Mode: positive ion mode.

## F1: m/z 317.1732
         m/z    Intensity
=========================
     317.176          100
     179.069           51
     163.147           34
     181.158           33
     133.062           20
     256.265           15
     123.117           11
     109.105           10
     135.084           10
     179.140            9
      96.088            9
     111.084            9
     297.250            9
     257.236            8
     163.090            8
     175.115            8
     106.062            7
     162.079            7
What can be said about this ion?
By mass alone: 163.147 C12H19+, 123.117 C9H15+. Retention time: 5.0 min.

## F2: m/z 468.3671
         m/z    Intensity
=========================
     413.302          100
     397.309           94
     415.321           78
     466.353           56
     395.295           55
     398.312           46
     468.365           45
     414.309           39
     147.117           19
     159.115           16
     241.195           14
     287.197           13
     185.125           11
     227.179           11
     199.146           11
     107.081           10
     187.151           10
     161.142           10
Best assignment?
Composition C27H50NO5+; not identified further. Retention time: 5.5 min.

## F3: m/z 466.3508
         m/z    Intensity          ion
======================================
     395.293          100 C27H39O2+ loss of H9NO3
     413.303           80 C27H41O3+ loss of 2 H2O + NH3
     431.314           54 C27H43O4+ loss of H2O + NH3
     449.325           47 C27H45O5+ loss of NH3
     414.305           36
     411.286           31
     396.298           23
     464.337           18
     393.276           16
     432.319           16
     429.299           15
     125.096           13    C8H13O+
     253.191           12
     447.309           12
     269.184           12
     161.132           12    C12H17+
     450.327           11
     143.105           11   C8H15O2+
What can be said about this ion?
Ion formula probably C27H48NO5+. Class: Steroids and steroid derivatives. Retention time: 5.2 min.
Ranked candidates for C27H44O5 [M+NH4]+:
  0.14 2-Deoxyecdysone, CC(C(O)CCC(C)(C)O)C1CCC2(O)C3=CC(=O)C4CC(O)CCC4(C)C3CCC12C
  0.03 22-Deoxyecdysone, CC(CCCC(C)(C)O)C1CCC2(O)C3=CC(=O)C4CC(O)C(O)CC4(C)C3CCC12C
  0.83 something else

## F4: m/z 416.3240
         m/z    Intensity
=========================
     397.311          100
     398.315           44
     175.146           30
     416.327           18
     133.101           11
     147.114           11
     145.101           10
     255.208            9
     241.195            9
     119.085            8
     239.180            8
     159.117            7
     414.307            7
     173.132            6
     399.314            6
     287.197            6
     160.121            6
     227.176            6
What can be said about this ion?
By mass alone: 173.132 C13H17+, 159.117 C12H15+, 145.101 C11H13+, 119.085 C9H11+. Retention time: 5.4 min.

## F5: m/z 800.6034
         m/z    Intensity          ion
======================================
     408.311          100
     413.267           71  C26H37O4+
     355.263           59  C24H35O2+
     373.272           34  C24H37O3+
     409.315           31
     337.252           20   C24H33O+
     357.279           19
     356.266           16
     374.278           14
     414.270           12
     410.324            9 C24H44NO4+
     338.254            5
     358.281            4
     319.239            4
     375.284            3
     213.165            3
     447.241            2
     229.161            2
What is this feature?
Ion formula probably C48H82NO8+. Retention time: 5.4 min.
Ranked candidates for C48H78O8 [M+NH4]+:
  0.31 CC(CCC(=O)O)C1CCC2C3C(O)CC4CC(OC(=O)CCC(C)C5CCC6C7C(O)CC8CC(O)CCC8(C)C7CC(O)C56C)CCC4(C)C3CCC12C
  0.11 CC(CCC(=O)OC1CCC2(C)C(C1)CC(O)C1C2CC(O)C2(C)C(C(C)CCC(=O)O)CCC12)C1CCC2C3C(O)CC4CC(O)CCC4(C)C3CCC12C
  0.08 CC(CCC(=O)OC1CCC2(C)C(C1)CC(O)C1C2CC(O)C2(C)C(C(C)CCC(=O)O)CCC12)C1CCC2C3CCC4CC(O)CCC4(C)C3CC(O)C12C
  0.50 something else

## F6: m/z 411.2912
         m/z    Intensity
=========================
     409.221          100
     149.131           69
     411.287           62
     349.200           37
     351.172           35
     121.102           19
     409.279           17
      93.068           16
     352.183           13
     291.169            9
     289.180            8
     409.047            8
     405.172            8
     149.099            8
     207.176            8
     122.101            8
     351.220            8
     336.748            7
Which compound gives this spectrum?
Ion formula probably C27H39O3+. This ion alone may not settle the call. Retention time: 5.2 min.

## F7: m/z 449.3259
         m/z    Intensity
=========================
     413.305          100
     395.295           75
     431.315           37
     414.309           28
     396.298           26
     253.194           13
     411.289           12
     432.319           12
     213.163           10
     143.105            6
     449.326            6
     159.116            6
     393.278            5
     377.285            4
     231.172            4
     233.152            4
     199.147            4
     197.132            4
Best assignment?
Composition C27H45O5+; not identified further. A better scan would help confirm this. Retention time: 5.2 min.

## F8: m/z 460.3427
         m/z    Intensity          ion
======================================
     460.339          100 C28H46NO4+ (precursor)
     442.329           62 C28H44NO3+ loss of H2O
     425.292           14
     303.231           12 C20H31O2+ loss of C8H15NO2
     424.315           12
     458.164            9
     363.304            7 C27H39+ loss of CH7NO4
     243.165            7
     443.327            7
     205.118            6
     149.094            6   C10H13O+
     307.136            6
     452.207            6
     169.120            6
     175.116            6
     445.319            6
     229.155            6
     288.250            5
What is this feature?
Ion formula probably C28H46NO4+. Retention time: 5.5 min.

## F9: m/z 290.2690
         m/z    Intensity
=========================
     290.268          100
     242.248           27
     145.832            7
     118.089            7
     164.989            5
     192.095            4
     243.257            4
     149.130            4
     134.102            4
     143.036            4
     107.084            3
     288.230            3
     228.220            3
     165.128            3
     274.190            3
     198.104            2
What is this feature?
Composition C16H36NO3+; not identified further. A better scan would help confirm this. Retention time: 4.9 min.

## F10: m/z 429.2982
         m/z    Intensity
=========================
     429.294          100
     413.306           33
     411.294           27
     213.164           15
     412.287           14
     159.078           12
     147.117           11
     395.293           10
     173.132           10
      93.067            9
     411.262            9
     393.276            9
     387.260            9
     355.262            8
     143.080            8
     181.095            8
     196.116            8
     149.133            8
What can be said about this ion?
Neutral losses: 2 H2O to 393.276. By mass alone: 173.132 C13H17+, 143.080 C6H11N2O2+. Retention time: 4.9 min.

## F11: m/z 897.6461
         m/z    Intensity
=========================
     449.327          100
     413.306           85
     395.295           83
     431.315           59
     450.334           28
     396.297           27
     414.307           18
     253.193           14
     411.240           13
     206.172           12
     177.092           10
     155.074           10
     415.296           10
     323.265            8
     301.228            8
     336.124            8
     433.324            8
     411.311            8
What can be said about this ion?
Ion formula probably C54H89O10+. This ion alone may not settle the call. Retention time: 5.2 min.

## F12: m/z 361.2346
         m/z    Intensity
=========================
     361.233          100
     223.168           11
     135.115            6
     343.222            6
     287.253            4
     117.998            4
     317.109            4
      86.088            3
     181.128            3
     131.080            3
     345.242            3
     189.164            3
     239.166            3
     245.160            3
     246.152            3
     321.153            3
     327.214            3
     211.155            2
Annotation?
Ion formula probably C20H34NaO4+. Retention time: 4.9 min.

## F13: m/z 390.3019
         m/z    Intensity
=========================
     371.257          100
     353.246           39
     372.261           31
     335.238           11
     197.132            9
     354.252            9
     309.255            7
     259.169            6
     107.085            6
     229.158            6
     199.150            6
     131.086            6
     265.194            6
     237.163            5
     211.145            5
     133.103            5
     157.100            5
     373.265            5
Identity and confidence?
Composition C24H40NO3+; not identified further. A better scan would help confirm this. Much of the strong signal is not assigned to this ion. Retention time: 4.6 min.

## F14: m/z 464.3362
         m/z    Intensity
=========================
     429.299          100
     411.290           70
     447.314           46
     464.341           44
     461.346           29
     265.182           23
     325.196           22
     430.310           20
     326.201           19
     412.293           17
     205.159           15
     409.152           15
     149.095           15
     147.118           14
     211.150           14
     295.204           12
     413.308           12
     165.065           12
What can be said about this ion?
Composition C27H46NO5+; not identified further. Retention time: 5.2 min.

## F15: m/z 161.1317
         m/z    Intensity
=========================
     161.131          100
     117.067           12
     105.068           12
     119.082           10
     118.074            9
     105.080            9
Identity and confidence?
Composition C12H17+; not identified further. A better scan would help confirm this. Retention time: 5.2 min.

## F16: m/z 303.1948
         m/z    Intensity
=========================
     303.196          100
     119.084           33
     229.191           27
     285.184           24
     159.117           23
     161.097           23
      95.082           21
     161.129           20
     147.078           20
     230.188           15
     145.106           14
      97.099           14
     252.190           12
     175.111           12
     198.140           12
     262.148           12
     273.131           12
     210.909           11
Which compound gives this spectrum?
Neutral losses: H2O to 285.184. Retention time: 4.9 min.

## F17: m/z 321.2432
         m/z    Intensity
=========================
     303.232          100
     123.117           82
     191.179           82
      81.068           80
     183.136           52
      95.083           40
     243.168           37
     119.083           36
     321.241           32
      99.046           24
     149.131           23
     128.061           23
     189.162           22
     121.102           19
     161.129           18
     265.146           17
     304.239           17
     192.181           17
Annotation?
Ion formula probably C20H33O3+. Retention time: 4.9 min.

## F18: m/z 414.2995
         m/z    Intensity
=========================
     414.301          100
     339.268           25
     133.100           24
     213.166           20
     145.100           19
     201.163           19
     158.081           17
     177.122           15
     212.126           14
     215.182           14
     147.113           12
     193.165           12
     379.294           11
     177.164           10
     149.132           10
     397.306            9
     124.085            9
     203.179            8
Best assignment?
By mass alone: 158.081 C7H12NO3+, 149.132 C11H17+, 145.100 C11H13+, 133.100 C10H13+. Retention time: 4.7 min.

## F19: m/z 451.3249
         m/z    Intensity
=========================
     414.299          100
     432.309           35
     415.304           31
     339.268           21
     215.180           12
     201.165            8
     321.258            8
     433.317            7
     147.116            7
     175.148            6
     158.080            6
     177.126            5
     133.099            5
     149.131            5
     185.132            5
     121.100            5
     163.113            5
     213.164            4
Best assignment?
[M+H]+ of C26H43NO5: Glycoursodeoxycholic acid, CC(CCC(=O)NCC(=O)O)C1CCC2C3C(O)CC4CC(O)CCC4(C)C3CCC12C, or an isomer much like it. What was isolated is the M+1 isotope of that ion. Retention time: 4.7 min.

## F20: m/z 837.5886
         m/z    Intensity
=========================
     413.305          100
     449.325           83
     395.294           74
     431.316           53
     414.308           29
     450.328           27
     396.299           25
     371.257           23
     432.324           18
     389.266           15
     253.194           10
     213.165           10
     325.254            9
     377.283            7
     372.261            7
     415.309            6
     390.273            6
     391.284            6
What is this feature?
Ion formula probably C51H81O9+. Retention time: 5.1 min.

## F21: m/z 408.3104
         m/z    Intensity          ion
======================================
     373.272          100 C24H37O3+ loss of H2O + NH3
     391.285           93
     355.263           90 C24H35O2+ loss of 2 H2O + NH3
     309.257           84 C23H33+ loss of CH9NO4
     337.250           32 C24H33O+ loss of H9NO3
     356.265           24
     374.277           22
     310.262           20
     145.101           17    C11H13+
     401.252           16
     392.286           15
     215.179           13 C16H23+ loss of C8H19NO4
     199.148           12    C15H19+
     213.163           12 C16H21+ loss of C8H21NO4
     319.245           11
     201.164           10
     245.154           10
     327.267            8 C23H35O+ loss of CH7NO3
What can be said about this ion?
[M+NH4]+ of C24H38O4; probably 12-Ketolithocholic acid, CC(CCC(=O)O)C1CCC2C3CCC4CC(O)CCC4(C)C3CC(=O)C12C or a near isomer. Retention time: 5.0 min.
Ranked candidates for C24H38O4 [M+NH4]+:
  0.48 12-Ketolithocholic acid, CC(CCC(=O)O)C1CCC2C3CCC4CC(O)CCC4(C)C3CC(=O)C12C
  0.07 3a,7k-chenodeoxy-cholic-acid, CC(CCC(=O)O)C1CCC2C3C(=O)CC4CC(O)CCC4(C)C3CCC12C
  0.04 3beta-Hydroxy-11-oxo-5beta-cholan-24-oic Acid, CC(CCC(=O)O)C1CCC2C3CCC4CC(O)CCC4(C)C3C(=O)CC12C
  0.03 CC(CCC(=O)O)C1CCC2C3CCC4CCCCC4(C)C3C(=O)C(O)C12C
  0.38 something else

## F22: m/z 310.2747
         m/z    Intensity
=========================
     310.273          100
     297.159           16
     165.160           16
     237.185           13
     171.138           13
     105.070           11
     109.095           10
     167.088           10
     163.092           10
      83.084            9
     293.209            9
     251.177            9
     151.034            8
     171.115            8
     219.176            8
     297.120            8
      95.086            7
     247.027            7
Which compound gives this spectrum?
Ion formula probably C19H36NO2+. Retention time: 4.8 min.

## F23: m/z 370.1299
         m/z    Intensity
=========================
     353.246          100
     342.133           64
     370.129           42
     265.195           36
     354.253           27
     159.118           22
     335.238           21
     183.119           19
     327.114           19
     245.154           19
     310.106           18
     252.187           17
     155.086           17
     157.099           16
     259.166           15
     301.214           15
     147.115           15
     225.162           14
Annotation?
Ion formula probably C20H20NO6+. A better scan would help confirm this. Much of the strong signal is not assigned to this ion. Retention time: 4.6 min.

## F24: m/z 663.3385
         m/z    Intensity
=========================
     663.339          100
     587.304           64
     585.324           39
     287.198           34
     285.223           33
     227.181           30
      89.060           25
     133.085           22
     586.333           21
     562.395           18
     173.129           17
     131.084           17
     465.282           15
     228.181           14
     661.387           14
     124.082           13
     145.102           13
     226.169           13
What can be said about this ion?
By mass alone: 133.085 C6H13O3+, 131.084 C10H11+, 89.060 C4H9O2+. Often a marker: 133.085 (polyethylene glycol unit), 89.060 (polyethylene glycol unit); isomers are possible. Retention time: 5.7 min.

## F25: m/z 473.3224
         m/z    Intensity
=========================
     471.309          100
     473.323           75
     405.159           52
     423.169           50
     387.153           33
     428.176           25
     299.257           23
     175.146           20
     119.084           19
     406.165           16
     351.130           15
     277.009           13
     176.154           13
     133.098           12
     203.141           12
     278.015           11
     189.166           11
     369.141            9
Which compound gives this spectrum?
Composition C27H46NaO5+; not identified further. This ion alone may not settle the call. Retention time: 5.5 min.

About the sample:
Species: Homo sapiens
MS platform: maXis impact HD
Study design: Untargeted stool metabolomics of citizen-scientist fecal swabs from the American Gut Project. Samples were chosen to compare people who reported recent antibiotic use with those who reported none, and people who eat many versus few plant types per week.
Material: stool (fecal swab)
Method: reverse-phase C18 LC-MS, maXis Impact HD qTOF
Extract: 90% ethanol-water
Dataset: American Gut Phase 1 - Metabolomics
